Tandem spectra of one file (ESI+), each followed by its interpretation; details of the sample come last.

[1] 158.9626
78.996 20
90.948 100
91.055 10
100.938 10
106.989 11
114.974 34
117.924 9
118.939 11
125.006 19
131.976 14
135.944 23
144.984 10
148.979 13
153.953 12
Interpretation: Likely inorganic or metal-containing ion. A better scan would help confirm this. Estimated probability 0.78. RT = 46 s

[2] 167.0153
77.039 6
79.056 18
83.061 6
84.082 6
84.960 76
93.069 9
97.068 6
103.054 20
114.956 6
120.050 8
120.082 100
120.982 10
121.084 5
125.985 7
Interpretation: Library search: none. Formula: undetermined. Low-mass fragments fit 77.039 C6H5+. RT = 42 s

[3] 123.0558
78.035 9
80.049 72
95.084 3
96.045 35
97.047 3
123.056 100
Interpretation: [M+H]+ of C6H6N2O, probably Nicotinamide, NC(=O)c1cccnc1. Likely class: Pyridines and derivatives. Estimated probability 0.89. RT = 57 s.
Ranked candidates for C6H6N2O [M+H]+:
Nicotinamide, NC(=O)c1cccnc1, p=0.89
not listed, p=0.11
Fragment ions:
123.056: C6H7N2O+ (precursor)
96.045: C5H6NO+ (HCN lost)
80.049: C5H6N+ (HNCO lost)

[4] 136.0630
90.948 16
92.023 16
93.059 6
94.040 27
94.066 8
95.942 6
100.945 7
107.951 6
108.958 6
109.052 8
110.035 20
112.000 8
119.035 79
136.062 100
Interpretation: The ion is C5H6N5+. A better scan would help confirm this. Estimated probability 0.92. RT = 38 s.
Fragment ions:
136.062: C5H6N5+ (precursor)
119.035: C5H3N4+ (NH3 lost)
109.052: C4H5N4+ (HCN lost)
94.040: C4H4N3+ (CH2N2 lost)

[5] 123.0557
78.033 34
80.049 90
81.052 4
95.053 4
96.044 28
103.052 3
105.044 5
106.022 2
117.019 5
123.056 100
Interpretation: [M+H]+ of C6H6N2O, probably Nicotinamide, NC(=O)c1cccnc1. Likely class: Pyridines and derivatives. Estimated probability 0.90. RT = 60 s.
Ranked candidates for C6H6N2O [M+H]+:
Nicotinamide, NC(=O)c1cccnc1, p=0.90
not listed, p=0.10
Fragment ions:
123.056: C6H7N2O+ (precursor)
96.044: C5H6NO+ (HCN lost)
80.049: C5H6N+ (HNCO lost)
78.033: C5H4N+ (CH3NO lost)

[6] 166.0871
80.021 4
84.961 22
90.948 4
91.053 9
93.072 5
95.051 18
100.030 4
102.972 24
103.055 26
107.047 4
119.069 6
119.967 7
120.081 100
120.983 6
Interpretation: [M+H]+ of C9H11NO2, probably Phenylalanine, NC(Cc1ccccc1)C(=O)O. A better scan would help confirm this. Estimated probability 0.77. RT = 44 s.
Ranked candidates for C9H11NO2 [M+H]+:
Phenylalanine, NC(Cc1ccccc1)C(=O)O, p=0.77
not listed, p=0.23
Fragment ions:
120.081: C8H10N+ phenylalanine immonium
103.055: C8H7+ (CH5NO2 lost)
91.053: C7H7+ benzyl/tropylium

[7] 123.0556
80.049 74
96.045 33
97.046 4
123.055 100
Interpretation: [M+H]+ of C6H6N2O; best candidate, uncertain: Nicotinamide, NC(=O)c1cccnc1. Estimated probability 0.57. RT = 61 s.
Ranked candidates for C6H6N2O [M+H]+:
Nicotinamide, NC(=O)c1cccnc1, p=0.57
Isonicotinamide, NC(=O)c1ccncc1, p=0.04
not listed, p=0.39
Fragment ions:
123.055: C6H7N2O+ (precursor)
96.045: C5H6NO+ (HCN lost)
80.049: C5H6N+ (HNCO lost)

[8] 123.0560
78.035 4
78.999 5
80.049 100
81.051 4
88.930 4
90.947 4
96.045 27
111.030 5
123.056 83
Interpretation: [M+H]+ of C6H6N2O, probably Nicotinamide, NC(=O)c1cccnc1. Likely class: Pyridines and derivatives. Estimated probability 0.89. RT = 58 s.
Ranked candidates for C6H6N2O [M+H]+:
Nicotinamide, NC(=O)c1cccnc1, p=0.89
not listed, p=0.11
Fragment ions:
123.056: C6H7N2O+ (precursor)
96.045: C5H6NO+ (HCN lost)
80.049: C5H6N+ (HNCO lost)

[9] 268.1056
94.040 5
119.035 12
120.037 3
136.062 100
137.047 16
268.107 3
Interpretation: [M+H]+ of C10H13N5O4, probably Adenosine, Nc1ncnc2c1ncn2C1OC(CO)C(O)C1O. Estimated probability 0.84. RT = 48 s.
Ranked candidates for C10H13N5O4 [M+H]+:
Adenosine, Nc1ncnc2c1ncn2C1OC(CO)C(O)C1O, p=0.84
not listed, p=0.16
Fragment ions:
268.107: C10H14N5O4+ (precursor)
136.062: C5H6N5+ protonated adenine
94.040: C4H4N3+

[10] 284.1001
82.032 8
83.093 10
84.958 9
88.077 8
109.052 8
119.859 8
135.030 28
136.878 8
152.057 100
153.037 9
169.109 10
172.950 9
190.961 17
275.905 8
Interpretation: Ion C10H14N5O5+, likely [M+H]+ of C10H13N5O5; structure open. Estimated probability 0.85. RT = 35 s.
Fragment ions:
169.109: C7H13N4O+
152.057: C5H6N5O+

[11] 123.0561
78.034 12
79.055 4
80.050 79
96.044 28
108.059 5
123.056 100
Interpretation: [M+H]+ of C6H6N2O, probably Nicotinamide, NC(=O)c1cccnc1. Likely class: Pyridines and derivatives. A better scan would help confirm this. Estimated probability 0.79. RT = 57 s.
Ranked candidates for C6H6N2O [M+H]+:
Nicotinamide, NC(=O)c1cccnc1, p=0.79
not listed, p=0.21
Fragment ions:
123.056: C6H7N2O+ (precursor)
96.044: C5H6NO+ (HCN lost)
80.050: C5H6N+ (HNCO lost)
78.034: C5H4N+ (CH3NO lost)

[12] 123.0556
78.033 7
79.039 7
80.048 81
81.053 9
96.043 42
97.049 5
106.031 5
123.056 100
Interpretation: Ion formula probably C6H7N2O+. This spectrum alone may not be enough to confirm it. RT = 51 s

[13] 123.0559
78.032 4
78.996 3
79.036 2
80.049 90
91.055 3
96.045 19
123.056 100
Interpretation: [M+H]+ of C6H6N2O, probably Nicotinamide, NC(=O)c1cccnc1. A better scan would help confirm this. Estimated probability 0.77. RT = 55 s.
Ranked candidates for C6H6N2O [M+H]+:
Nicotinamide, NC(=O)c1cccnc1, p=0.77
not listed, p=0.23
Fragment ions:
123.056: C6H7N2O+ (precursor)
96.045: C5H6NO+ (HCN lost)
80.049: C5H6N+ (HNCO lost)

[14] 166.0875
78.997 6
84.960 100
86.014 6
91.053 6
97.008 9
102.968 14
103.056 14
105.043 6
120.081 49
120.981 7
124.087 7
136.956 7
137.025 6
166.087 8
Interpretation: Ion formula probably C9H12NO2+. A better scan would help confirm this. Much of the strong signal is not assigned to this ion. RT = 41 s

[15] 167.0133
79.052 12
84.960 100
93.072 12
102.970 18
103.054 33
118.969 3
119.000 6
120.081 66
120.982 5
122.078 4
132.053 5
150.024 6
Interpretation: Reads as calcium adduct ion (CaC5H7N2O2+). A better scan would help confirm this. Estimated probability 0.83. RT = 42 s

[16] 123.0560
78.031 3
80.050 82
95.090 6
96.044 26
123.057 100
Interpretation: [M+H]+ of C6H6N2O, probably Nicotinamide, NC(=O)c1cccnc1. A better scan would help confirm this. Estimated probability 0.80. RT = 54 s.
Ranked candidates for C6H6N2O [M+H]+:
Nicotinamide, NC(=O)c1cccnc1, p=0.80
not listed, p=0.20
Fragment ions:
123.057: C6H7N2O+ (precursor)
96.044: C5H6NO+ (HCN lost)
80.050: C5H6N+ (HNCO lost)

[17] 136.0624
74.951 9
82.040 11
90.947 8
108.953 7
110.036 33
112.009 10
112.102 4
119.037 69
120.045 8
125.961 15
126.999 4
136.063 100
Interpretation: The ion is C5H6N5+. A better scan would help confirm this. RT = 37 s

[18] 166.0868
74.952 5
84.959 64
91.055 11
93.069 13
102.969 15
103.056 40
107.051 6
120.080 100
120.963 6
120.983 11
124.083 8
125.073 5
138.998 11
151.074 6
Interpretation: The ion is C9H12NO2+. A better scan would help confirm this. Much of the strong signal is not assigned to this ion. RT = 46 s

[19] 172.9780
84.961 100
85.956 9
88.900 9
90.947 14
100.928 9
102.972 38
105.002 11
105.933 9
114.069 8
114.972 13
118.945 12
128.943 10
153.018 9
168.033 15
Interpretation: Likely inorganic or metal-containing ion. A better scan would help confirm this. Estimated probability 0.76. RT = 40 s

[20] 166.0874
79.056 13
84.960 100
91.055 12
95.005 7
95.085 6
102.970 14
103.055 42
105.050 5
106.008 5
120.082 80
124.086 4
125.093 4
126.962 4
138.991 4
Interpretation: [M+H]+ of C9H11NO2, probably Phenylalanine, NC(Cc1ccccc1)C(=O)O. Estimated probability 0.80. RT = 45 s.
Ranked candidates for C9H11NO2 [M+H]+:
Phenylalanine, NC(Cc1ccccc1)C(=O)O, p=0.80
not listed, p=0.20
Fragment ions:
120.082: C8H10N+ phenylalanine immonium
103.055: C8H7+ (CH5NO2 lost)
95.085: C7H11+ (C2HNO2 lost)
91.055: C7H7+ benzyl/tropylium

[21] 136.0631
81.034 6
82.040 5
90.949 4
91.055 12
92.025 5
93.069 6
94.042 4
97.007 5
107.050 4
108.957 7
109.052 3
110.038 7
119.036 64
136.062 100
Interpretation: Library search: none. Formula: undetermined. Neutral losses: NH3 to 119.036. Low-mass fragments fit 107.050 C7H7O+, 91.055 C7H7+, 82.040 C3H4N3+. RT = 36 s

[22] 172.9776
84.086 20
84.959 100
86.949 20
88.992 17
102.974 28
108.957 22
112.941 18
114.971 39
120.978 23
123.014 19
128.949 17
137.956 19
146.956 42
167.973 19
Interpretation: Likely inorganic or metal-containing ion. A better scan would help confirm this. Estimated probability 0.76. RT = 41 s

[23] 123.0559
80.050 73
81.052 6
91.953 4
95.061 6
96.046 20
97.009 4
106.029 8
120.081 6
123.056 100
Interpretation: [M+H]+ of C6H6N2O, probably Nicotinamide, NC(=O)c1cccnc1. Likely class: Pyridines and derivatives. A better scan would help confirm this. Estimated probability 0.80. RT = 49 s.
Ranked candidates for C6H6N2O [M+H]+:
Nicotinamide, NC(=O)c1cccnc1, p=0.80
not listed, p=0.20
Fragment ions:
123.056: C6H7N2O+ (precursor)
106.029: C6H4NO+ (NH3 lost)
96.046: C5H6NO+ (HCN lost)
95.061: C5H7N2+ (CO lost)
80.050: C5H6N+ (HNCO lost)

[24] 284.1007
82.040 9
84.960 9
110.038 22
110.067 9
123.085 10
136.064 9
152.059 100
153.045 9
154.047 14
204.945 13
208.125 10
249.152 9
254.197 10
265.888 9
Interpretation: Ion formula probably C10H14N5O5+. Estimated probability 0.68. RT = 32 s.
Ranked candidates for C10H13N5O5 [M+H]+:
Guanosine, Nc1nc2c(ncn2C2OC(CO)C(O)C2O)c(=O)[nH]1, p=0.26
not listed, p=0.74
Fragment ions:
152.059: C7H8N2O2+•
82.040: C3H4N3+

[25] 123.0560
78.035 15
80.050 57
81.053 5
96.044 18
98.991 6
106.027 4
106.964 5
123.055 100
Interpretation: [M+H]+ of C6H6N2O, probably Nicotinamide, NC(=O)c1cccnc1. Estimated probability 0.89. RT = 55 s.
Ranked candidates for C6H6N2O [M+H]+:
Nicotinamide, NC(=O)c1cccnc1, p=0.89
not listed, p=0.11
Fragment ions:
123.055: C6H7N2O+ (precursor)
96.044: C5H6NO+ (HCN lost)
80.050: C5H6N+ (HNCO lost)
78.035: C5H4N+ (CH3NO lost)

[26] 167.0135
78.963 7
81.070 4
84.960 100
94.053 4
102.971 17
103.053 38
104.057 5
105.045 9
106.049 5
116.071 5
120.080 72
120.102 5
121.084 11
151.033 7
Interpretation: Reads as calcium adduct ion (CaC5H7N2O2+). A better scan would help confirm this. Estimated probability 0.83. RT = 44 s

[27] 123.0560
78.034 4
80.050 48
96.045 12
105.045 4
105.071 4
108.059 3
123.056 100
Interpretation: [M+H]+ of C6H6N2O, probably Nicotinamide, NC(=O)c1cccnc1. Likely class: Pyridines and derivatives. Estimated probability 0.89. RT = 53 s.
Ranked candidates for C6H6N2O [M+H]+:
Nicotinamide, NC(=O)c1cccnc1, p=0.89
not listed, p=0.11
Fragment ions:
123.056: C6H7N2O+ (precursor)
105.045: C6H5N2+ (H2O lost)
96.045: C5H6NO+ (HCN lost)
80.050: C5H6N+ (HNCO lost)
78.034: C5H4N+ (CH3NO lost)

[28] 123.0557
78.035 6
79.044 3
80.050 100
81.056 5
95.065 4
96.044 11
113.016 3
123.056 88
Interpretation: [M+H]+ of C6H6N2O, probably Nicotinamide, NC(=O)c1cccnc1. Estimated probability 0.89. RT = 59 s.
Ranked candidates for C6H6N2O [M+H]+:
Nicotinamide, NC(=O)c1cccnc1, p=0.89
not listed, p=0.11
Fragment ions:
123.056: C6H7N2O+ (precursor)
96.044: C5H6NO+ (HCN lost)
80.050: C5H6N+ (HNCO lost)
78.035: C5H4N+ (CH3NO lost)

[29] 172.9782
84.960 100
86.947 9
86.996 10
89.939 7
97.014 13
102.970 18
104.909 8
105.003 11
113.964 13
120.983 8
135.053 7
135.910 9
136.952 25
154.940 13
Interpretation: Likely inorganic or metal-containing ion. A better scan would help confirm this. Estimated probability 0.73. RT = 41 s

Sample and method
Organism or sample type: Mus musculus
Instrument: maXis
Material: heart tissue
Health: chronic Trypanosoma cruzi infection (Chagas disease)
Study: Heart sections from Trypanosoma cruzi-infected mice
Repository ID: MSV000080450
